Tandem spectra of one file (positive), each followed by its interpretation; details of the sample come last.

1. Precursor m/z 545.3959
m/z:59.061, h:0.021; m/z:70.066, h:0.086, ion:C4H8N+; m/z:89.060, h:0.029; m/z:91.932, h:0.032; m/z:105.071, h:0.028; m/z:112.113, h:0.112, ion:C7H14N+; m/z:149.133, h:0.021; m/z:282.170, h:0.025
m/z:326.249, h:0.038; m/z:400.286, h:0.259, ion:C25H38NO3+; m/z:401.286, h:0.021; m/z:442.333, h:1.000, ion:C28H44NO3+; m/z:443.336, h:0.192
Call: Best ion formula, uncertain: C32H53N2O5+. It comes off at 1.7 min.
Possible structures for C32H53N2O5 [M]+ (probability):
- C=CC[N+]1(C2CC3C4CCC5CC(O)C([N+]6([O-])CCOCC6)CC5(C)C4CCC3(C)C2OC(C)=O)CCCC1 (0.30)
- none of these (0.70)

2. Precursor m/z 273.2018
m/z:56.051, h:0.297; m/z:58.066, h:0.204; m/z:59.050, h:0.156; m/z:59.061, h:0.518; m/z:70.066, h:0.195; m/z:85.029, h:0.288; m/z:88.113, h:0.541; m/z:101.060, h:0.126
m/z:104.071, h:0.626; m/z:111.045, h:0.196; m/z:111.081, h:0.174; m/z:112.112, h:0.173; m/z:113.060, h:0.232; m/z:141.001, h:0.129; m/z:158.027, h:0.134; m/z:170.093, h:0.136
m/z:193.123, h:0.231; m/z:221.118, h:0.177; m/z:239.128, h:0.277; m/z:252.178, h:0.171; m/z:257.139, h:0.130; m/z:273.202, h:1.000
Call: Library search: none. No confident formula. Low-mass fragments fit 112.112 C7H14N+, 88.113 C5H14N+, 70.066 C4H8N+, 59.061 C2H7N2+, 59.050 C3H7O+, 58.066 C3H8N+, 56.051 C3H6N+. Possible markers: 70.066 (proline immonium). It comes off at 1.7 min.

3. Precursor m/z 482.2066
m/z:57.071, h:0.072, ion:C4H9+; m/z:59.061, h:0.087; m/z:83.050, h:0.281, ion:C5H7O+; m/z:117.010, h:0.232; m/z:147.021, h:0.077, ion:C5H8O3P+; m/z:165.031, h:0.102, ion:C5H10O4P+; m/z:175.016, h:0.260, ion:C6H8O4P+; m/z:181.027, h:0.135, ion:C5H10O5P+
m/z:189.032, h:0.077, ion:C7H10O4P+; m/z:275.069, h:0.058; m/z:321.030, h:0.061; m/z:331.131, h:0.530; m/z:332.135, h:0.065; m/z:369.184, h:0.061, ion:C19H30O5P+; m/z:377.092, h:0.167; m/z:387.194, h:0.220
m/z:409.118, h:0.114, ion:C16H27O8P2+; m/z:433.155, h:0.361, ion:C19H31O7P2+; m/z:434.159, h:0.059; m/z:464.169, h:0.104; m/z:465.181, h:1.000, ion:C20H35O8P2+; m/z:466.185, h:0.194
Call: Best ion formula, uncertain: C20H38NO8P2+. It comes off at 2.3 min.

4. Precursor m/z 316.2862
m/z:57.071, h:0.019; m/z:59.061, h:0.025; m/z:71.086, h:0.018; m/z:87.045, h:0.792, ion:C4H7O2+; m/z:88.076, h:0.135, ion:C4H10NO+; m/z:88.113, h:0.024; m/z:93.071, h:0.018; m/z:102.092, h:0.096, ion:C5H12NO+
m/z:102.128, h:0.021; m/z:106.088, h:0.019; m/z:109.102, h:0.021; m/z:230.248, h:0.021; m/z:254.249, h:0.110, ion:C16H32NO+; m/z:256.264, h:0.438, ion:C16H34NO+; m/z:257.268, h:0.080; m/z:316.286, h:1.000, ion:C18H38NO3+ (precursor)
Call: Tentatively 2-[dodecyl(2-hydroxyethyl)amino]ethyl acetate, CCCCCCCCCCCCN(CCO)CCOC(C)=O or a related isomer (C18H37NO3, [M+H]+). It comes off at 2.6 min.
Possible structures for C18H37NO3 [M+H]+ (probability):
- 2-[dodecyl(2-hydroxyethyl)amino]ethyl acetate, CCCCCCCCCCCCN(CCO)CCOC(C)=O (0.57)
- none of these (0.43)

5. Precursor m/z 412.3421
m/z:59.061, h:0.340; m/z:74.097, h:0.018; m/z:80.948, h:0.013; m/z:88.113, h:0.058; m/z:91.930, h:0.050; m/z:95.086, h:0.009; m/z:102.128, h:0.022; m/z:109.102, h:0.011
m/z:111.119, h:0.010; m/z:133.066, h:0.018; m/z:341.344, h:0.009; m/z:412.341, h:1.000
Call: Best ion formula, uncertain: C22H47NNaO4+. This ion alone may not settle the call. It comes off at 2.7 min.

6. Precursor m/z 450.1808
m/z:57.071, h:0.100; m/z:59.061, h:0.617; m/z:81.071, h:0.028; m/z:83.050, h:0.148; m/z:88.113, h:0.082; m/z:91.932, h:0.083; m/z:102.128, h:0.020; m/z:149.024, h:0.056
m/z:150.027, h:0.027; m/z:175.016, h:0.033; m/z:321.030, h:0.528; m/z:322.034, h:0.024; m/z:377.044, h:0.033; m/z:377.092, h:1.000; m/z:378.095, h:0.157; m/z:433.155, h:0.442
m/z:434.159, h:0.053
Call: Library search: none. No confident formula. Precursor loses NH3 to 433.155. Low-mass fragments fit 88.113 C5H14N+, 59.061 C2H7N2+, 57.071 C4H9+. It comes off at 2.9 min.

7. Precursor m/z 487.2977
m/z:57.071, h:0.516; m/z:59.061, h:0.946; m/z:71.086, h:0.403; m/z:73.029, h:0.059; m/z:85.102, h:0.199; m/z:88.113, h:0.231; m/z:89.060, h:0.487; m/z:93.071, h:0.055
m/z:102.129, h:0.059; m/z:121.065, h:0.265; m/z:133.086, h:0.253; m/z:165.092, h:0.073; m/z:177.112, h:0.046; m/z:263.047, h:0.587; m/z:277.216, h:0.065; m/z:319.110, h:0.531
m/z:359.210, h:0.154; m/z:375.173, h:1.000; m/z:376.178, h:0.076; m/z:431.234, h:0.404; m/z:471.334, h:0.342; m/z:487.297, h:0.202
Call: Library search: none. No confident formula. Precursor loses C4H8 to 431.234. Low-mass fragments fit 102.129 C6H16N+, 93.071 C7H9+, 89.060 C4H9O2+, 88.113 C5H14N+, 85.102 C6H13+, 73.029 C3H5O2+, 71.086 C5H11+, 59.061 C2H7N2+, 57.071 C4H9+. Possible markers: 89.060 (polyethylene glycol unit). It comes off at 3.1 min.

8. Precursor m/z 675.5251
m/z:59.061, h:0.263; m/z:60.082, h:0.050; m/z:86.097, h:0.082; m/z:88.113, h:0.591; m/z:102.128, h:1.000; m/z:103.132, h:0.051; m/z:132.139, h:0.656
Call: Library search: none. No confident formula. Low-mass fragments fit 132.139 C7H18NO+, 102.128 C6H16N+, 88.113 C5H14N+, 86.097 C5H12N+, 60.082 C3H10N+, 59.061 C2H7N2+. It comes off at 3.2 min.

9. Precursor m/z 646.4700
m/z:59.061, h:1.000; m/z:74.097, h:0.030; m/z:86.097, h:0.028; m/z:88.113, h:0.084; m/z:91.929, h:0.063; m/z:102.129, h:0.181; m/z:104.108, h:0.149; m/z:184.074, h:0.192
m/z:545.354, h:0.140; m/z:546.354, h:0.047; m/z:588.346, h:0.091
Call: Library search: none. No confident formula. Low-mass fragments fit 104.108 C5H14NO+, 102.129 C6H16N+, 88.113 C5H14N+, 59.061 C2H7N2+. It comes off at 3.2 min.

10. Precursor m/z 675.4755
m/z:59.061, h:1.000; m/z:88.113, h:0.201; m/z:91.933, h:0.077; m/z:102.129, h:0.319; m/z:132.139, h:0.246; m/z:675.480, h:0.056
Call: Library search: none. No confident formula. Low-mass fragments fit 132.139 C7H18NO+, 102.129 C6H16N+, 88.113 C5H14N+, 59.061 C2H7N2+. It comes off at 3.2 min.

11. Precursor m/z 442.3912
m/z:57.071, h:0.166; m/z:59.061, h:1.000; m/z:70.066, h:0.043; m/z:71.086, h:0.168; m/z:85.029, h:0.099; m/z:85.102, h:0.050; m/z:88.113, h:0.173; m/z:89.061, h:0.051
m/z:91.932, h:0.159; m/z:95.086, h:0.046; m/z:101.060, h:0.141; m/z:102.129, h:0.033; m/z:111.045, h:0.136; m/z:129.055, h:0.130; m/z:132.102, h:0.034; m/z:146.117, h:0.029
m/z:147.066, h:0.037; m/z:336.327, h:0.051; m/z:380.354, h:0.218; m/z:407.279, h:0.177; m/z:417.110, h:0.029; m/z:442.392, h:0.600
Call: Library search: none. No confident formula. Low-mass fragments fit 89.061 C4H9O2+, 88.113 C5H14N+, 85.029 C4H5O2+, 71.086 C5H11+, 59.061 C2H7N2+, 57.071 C4H9+. It comes off at 3.3 min.

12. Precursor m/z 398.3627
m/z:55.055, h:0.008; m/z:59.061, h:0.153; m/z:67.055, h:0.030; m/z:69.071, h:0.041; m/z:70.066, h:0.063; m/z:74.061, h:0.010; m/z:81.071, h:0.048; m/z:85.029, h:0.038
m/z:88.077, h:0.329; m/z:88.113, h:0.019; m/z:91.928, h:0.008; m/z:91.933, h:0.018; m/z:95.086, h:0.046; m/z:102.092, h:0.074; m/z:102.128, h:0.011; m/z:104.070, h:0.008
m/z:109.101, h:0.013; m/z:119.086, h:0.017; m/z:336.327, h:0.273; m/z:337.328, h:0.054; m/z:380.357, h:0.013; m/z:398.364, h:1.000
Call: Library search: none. No confident formula. Low-mass fragments fit 119.086 C9H11+, 95.086 C7H11+, 88.113 C5H14N+, 88.077 C4H10NO+, 85.029 C4H5O2+, 81.071 C6H9+, 70.066 C4H8N+, 69.071 C5H9+, 67.055 C5H7+, 59.061 C2H7N2+. Possible markers: 70.066 (proline immonium). It comes off at 3.4 min.

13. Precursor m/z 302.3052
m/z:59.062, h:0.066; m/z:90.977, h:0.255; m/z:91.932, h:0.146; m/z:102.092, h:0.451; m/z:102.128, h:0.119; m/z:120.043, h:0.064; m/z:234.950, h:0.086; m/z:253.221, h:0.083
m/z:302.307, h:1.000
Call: Composition C18H40NO2+; not identified further. It comes off at 3.4 min.

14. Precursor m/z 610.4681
m/z:59.061, h:0.201; m/z:70.066, h:0.048, ion:C4H8N+; m/z:73.048, h:0.146; m/z:86.097, h:0.031, ion:C5H12N+; m/z:88.077, h:0.047, ion:C4H10NO+; m/z:88.113, h:0.089, ion:C5H14N+; m/z:91.058, h:0.268; m/z:91.930, h:0.087
m/z:91.935, h:0.041; m/z:102.129, h:0.738, ion:C6H16N+; m/z:149.045, h:0.033, ion:C5H9O5+; m/z:167.056, h:0.083, ion:C5H11O6+; m/z:239.096, h:0.114; m/z:256.264, h:0.316, ion:C16H34NO+; m/z:283.030, h:0.030; m/z:285.010, h:0.159
m/z:299.062, h:0.095; m/z:300.291, h:0.342, ion:C18H38NO2+; m/z:355.070, h:0.269; m/z:356.072, h:0.092; m/z:548.432, h:0.046, ion:C33H58NO5+; m/z:610.471, h:1.000, ion:C35H64NO7+ (precursor)
Call: Best ion formula, uncertain: C35H64NO7+. The call may need more than this one scan. It comes off at 3.7 min.

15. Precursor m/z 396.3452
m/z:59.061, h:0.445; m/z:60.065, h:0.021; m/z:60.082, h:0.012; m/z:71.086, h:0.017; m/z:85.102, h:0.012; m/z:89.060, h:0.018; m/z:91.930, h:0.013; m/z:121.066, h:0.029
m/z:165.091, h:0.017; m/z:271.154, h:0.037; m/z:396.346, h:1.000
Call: Best ion formula, uncertain: C22H47NNaO3+. This ion alone may not settle the call. It comes off at 3.7 min.

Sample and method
Species: Homo sapiens
MS platform: Q-Exactive
Preparation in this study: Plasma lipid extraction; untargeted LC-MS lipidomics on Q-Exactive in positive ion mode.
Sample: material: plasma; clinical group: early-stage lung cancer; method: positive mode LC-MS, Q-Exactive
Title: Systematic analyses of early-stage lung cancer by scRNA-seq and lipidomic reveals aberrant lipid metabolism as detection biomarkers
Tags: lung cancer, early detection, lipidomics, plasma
